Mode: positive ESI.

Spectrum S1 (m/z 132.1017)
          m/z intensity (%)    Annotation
       86.096           100 C5H12N+ loss of CH2O2
       90.905             3
       90.946             3
      103.053             4
      104.941             2
      111.020             4
      113.965             4
      132.100            49
Annotation: [M+H]+ of C6H13NO2; a weak lead is Leucine, CC(C)CC(N)C(=O)O or something close to it. Likely class: Carboxylic acids and derivatives. This scan alone may not settle the call. (p = 0.54). It comes off at 3.7 min.
Structure candidates for C6H13NO2 [M+H]+, most likely first: Leucine, CC(C)CC(N)C(=O)O: 0.54 | Isoleucine, CCC(C)C(N)C(=O)O: 0.05 | not listed: 0.41

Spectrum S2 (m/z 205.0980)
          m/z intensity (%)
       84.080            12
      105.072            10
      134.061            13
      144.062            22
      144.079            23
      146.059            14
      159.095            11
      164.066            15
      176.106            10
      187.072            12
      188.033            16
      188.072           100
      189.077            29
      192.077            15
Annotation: C11H13N2O2+; most likely C11H12N2O2 as [M+H]+. No structure assigned. It comes off at 3.7 min.

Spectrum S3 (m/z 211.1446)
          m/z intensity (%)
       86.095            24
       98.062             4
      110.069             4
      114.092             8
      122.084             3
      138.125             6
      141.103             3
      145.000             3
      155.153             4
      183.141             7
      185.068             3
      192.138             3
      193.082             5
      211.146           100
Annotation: C11H19N2O2+; most likely C11H18N2O2 as [M+H]+. No structure assigned. It comes off at 3.8 min.

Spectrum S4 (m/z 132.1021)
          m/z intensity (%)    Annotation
       85.028             3
       86.097           100 C5H12N+ loss of CH2O2
       87.100            10
       90.054             3
       90.906             3
       99.022             4
      100.944             2
      103.057             3
      113.964             6
      132.102            35 C6H14NO2+ (precursor)
Annotation: [M+H]+ of C6H13NO2; a weak lead is Leucine, CC(C)CC(N)C(=O)O or something close to it. Likely class: Carboxylic acids and derivatives. This scan alone may not settle the call. (p = 0.57). It comes off at 3.8 min.
Structure candidates for C6H13NO2 [M+H]+, most likely first: Leucine, CC(C)CC(N)C(=O)O: 0.57 | Isoleucine, CCC(C)C(N)C(=O)O: 0.06 | not listed: 0.37

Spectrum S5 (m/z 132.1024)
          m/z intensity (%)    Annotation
       86.096           100 C5H12N+ loss of CH2O2
       87.099            11
       87.874             2
       90.905             4
      103.056             6
      113.965             5
      115.023             9
      132.101            24 C6H14NO2+ (precursor)
Annotation: [M+H]+ of C6H13NO2; a weak lead is Leucine, CC(C)CC(N)C(=O)O or something close to it. Likely class: Carboxylic acids and derivatives. This scan alone may not settle the call. (p = 0.57). It comes off at 3.8 min.
Structure candidates for C6H13NO2 [M+H]+, most likely first: Leucine, CC(C)CC(N)C(=O)O: 0.57 | Isoleucine, CCC(C)C(N)C(=O)O: 0.06 | not listed: 0.37

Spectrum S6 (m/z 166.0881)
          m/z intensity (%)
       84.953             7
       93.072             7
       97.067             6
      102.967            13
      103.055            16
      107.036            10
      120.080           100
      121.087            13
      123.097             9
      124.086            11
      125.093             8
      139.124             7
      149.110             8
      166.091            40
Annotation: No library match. No formula scored well. Fragments with one fitting formula: 103.055 C8H7+. It comes off at 3.8 min.

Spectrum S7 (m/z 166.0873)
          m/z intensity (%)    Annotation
       84.960            11
      103.054             3
      120.080           100 C8H10N+ loss of CH2O2
      121.081             7
      123.076             3
      124.087            23
      125.070             6
      125.090             4
      131.045            10
      139.087             6
      148.083             3
      149.057             3
      154.077             3
      166.090            23
Annotation: C9H12NO2+; most likely C9H11NO2 as [M+H]+. No structure assigned. This scan alone may not settle the call. (p = 0.89). It comes off at 3.8 min.
Structure candidates for C9H11NO2 [M+H]+, most likely first: Phenylalanine, NC(Cc1ccccc1)C(=O)O: 0.16 | not listed: 0.84

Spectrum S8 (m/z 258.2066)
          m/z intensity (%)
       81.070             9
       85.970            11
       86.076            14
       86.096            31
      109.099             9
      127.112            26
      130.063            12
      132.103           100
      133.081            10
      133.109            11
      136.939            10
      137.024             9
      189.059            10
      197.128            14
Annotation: C14H28NO3+; most likely C14H27NO3 as [M+H]+. No structure assigned. It comes off at 3.8 min.

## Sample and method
Source: Escherichia coli
Instrument: maXis 4G
Preparation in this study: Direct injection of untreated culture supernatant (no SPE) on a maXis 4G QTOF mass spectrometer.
Material: culture supernatant
Extract: untreated, no SPE
Setting: American Gut bloom isolates
Method: direct injection, maXis 4G
Dataset: AMG Bloom Attack untreated supernatant
Tags: bloom, bacteria, cultures
